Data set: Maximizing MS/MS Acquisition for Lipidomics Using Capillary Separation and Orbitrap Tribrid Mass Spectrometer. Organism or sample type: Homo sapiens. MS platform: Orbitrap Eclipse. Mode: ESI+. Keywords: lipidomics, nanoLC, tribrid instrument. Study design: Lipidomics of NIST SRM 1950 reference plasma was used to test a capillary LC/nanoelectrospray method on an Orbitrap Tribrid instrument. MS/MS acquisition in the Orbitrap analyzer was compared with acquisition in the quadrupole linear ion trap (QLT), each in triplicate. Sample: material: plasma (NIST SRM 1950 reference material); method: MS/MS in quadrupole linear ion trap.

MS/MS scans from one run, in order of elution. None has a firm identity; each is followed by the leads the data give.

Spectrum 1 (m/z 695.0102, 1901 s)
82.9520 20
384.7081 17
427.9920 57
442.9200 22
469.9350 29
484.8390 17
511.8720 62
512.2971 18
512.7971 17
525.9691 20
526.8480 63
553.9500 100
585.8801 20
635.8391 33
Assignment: Reads as inorganic or metal-containing ion. Estimated probability 0.65.

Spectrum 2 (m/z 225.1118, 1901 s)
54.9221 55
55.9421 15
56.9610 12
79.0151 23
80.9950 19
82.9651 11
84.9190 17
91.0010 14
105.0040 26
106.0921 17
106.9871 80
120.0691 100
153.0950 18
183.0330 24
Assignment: The ion is C12H17O4+. A better scan would help confirm this. Some main peaks are unassigned, so the spectrum may be mixed.

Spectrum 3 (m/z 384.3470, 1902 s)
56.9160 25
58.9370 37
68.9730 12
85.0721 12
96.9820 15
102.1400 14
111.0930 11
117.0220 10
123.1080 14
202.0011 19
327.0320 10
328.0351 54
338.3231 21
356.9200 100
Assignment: Ion formula probably C23H46NO3+. Some main peaks are unassigned, so the spectrum may be mixed.

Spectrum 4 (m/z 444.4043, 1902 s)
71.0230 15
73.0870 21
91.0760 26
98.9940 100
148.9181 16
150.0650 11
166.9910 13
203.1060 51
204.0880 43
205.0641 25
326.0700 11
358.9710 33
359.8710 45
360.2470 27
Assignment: Ion formula probably C26H54NO4+. Some main peaks are unassigned, so the spectrum may be mixed.

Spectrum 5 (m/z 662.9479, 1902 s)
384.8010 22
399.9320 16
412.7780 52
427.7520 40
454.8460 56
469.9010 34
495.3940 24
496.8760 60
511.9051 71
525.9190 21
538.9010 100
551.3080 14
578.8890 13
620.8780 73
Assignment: Reads as inorganic or metal-containing ion. Estimated probability 0.65.

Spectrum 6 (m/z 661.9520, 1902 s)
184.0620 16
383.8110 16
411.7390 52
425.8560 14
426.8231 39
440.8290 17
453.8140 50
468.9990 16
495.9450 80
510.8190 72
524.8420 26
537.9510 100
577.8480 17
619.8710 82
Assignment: Reads as inorganic or metal-containing ion. Estimated probability 0.65.

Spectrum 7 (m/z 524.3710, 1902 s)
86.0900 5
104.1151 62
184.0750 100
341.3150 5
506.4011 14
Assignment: The ion is C26H55NO7P+. A better scan would help confirm this. Estimated probability 0.95.
Assigned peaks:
- 184.0750 C12H10NO+

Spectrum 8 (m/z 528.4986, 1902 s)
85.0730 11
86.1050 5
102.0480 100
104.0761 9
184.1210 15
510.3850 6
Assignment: Ion formula probably C32H66NO4+. A better scan would help confirm this. Some main peaks are unassigned, so the spectrum may be mixed.

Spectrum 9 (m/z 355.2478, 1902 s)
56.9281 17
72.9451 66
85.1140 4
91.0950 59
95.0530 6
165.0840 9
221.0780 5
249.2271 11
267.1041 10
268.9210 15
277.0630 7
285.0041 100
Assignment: Reads as siloxane background ion. A better scan would help confirm this. Estimated probability 0.93.

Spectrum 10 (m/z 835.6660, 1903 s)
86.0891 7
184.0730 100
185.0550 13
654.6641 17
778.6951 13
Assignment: The ion is C47H93N2NaO6P+. A better scan would help confirm this. Estimated probability 0.93.

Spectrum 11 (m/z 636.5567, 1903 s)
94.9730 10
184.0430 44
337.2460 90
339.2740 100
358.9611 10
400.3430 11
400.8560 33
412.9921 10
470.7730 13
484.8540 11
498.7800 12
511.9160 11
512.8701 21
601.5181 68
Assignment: Ion formula probably C39H74NO5+. Some main peaks are unassigned, so the spectrum may be mixed.

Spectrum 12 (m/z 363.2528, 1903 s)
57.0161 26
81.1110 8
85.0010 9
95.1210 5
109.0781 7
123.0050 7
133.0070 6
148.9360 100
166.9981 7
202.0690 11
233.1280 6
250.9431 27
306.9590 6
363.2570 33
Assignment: The ion is C22H35O4+. A better scan would help confirm this. Some main peaks are unassigned, so the spectrum may be mixed.

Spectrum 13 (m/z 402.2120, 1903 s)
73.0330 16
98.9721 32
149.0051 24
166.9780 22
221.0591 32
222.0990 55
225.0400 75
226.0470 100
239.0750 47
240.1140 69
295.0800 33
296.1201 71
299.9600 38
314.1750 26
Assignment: Ion formula probably C19H32NO8+. Some main peaks are unassigned, so the spectrum may be mixed.

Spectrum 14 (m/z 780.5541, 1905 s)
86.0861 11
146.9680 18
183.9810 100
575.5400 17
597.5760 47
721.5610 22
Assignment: Ion formula probably C44H79NO8P+.

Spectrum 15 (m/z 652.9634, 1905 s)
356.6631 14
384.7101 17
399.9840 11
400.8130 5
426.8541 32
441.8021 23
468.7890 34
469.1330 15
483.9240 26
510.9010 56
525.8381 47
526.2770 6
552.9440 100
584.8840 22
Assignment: Reads as inorganic or metal-containing ion. Estimated probability 0.65.

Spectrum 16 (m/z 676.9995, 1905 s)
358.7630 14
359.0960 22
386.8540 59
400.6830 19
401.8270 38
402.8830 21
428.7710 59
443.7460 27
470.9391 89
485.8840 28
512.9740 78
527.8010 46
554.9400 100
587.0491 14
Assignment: Reads as inorganic or metal-containing ion. Estimated probability 0.65.

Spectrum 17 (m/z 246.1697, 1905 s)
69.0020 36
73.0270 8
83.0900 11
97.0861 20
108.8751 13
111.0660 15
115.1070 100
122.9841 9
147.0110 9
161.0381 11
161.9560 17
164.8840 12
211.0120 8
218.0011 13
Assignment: Ion formula probably C12H24NO4+. Some main peaks are unassigned, so the spectrum may be mixed.

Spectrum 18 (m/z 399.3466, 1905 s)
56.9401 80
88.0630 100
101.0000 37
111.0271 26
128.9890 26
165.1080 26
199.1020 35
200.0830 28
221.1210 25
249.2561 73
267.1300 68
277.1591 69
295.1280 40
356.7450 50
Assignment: Ion formula probably C24H47O4+. Some main peaks are unassigned, so the spectrum may be mixed.

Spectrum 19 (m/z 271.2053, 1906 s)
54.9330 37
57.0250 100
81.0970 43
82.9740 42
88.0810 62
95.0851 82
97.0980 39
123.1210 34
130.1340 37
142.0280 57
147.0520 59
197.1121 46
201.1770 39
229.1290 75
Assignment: No confident formula. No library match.

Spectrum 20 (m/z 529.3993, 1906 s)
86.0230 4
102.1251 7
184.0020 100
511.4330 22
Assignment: Candidate ion formulas, none certain: C32H53N2O4+ 0.25. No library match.

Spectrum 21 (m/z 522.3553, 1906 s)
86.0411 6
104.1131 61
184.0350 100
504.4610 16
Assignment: The ion is C26H53NO7P+. A better scan would help confirm this.

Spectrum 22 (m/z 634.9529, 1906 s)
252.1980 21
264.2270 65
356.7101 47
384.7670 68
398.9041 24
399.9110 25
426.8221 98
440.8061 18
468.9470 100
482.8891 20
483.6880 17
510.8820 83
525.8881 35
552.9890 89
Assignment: Reads as inorganic or metal-containing ion. Estimated probability 0.65.

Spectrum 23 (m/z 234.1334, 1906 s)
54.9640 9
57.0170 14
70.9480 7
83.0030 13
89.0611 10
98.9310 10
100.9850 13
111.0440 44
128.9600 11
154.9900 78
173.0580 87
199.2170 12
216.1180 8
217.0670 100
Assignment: Ion formula probably C10H20NO5+. Some main peaks are unassigned, so the spectrum may be mixed.

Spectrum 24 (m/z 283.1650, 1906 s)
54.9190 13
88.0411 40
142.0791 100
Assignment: Ion formula probably C14H23N2O4+. A better scan would help confirm this.

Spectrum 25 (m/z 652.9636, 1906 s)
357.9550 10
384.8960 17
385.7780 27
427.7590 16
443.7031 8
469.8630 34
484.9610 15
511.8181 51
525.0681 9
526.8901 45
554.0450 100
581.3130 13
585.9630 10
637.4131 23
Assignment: Reads as inorganic or metal-containing ion. Estimated probability 0.65.

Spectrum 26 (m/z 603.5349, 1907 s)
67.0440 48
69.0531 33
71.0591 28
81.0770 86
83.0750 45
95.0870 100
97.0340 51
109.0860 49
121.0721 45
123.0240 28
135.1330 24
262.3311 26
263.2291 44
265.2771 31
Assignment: Ion formula probably C39H71O4+.

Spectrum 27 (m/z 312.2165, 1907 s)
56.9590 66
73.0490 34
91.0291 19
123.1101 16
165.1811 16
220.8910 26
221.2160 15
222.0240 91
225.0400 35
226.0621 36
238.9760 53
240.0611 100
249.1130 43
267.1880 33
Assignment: No confident formula. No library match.

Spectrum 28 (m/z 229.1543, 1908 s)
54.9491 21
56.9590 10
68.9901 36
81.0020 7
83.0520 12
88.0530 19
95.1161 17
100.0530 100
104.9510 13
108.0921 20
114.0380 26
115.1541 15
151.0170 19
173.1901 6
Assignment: Ion formula probably C11H21N2O3+. A better scan would help confirm this.

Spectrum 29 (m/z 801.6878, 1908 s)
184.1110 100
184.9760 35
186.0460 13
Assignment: A weak lead: SM 41:1;O2, C46H93N2O6P, [M+H]+. Another ion of the same compound would help confirm this. Estimated probability 0.68.
Assigned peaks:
- 184.1110 C13H14N+
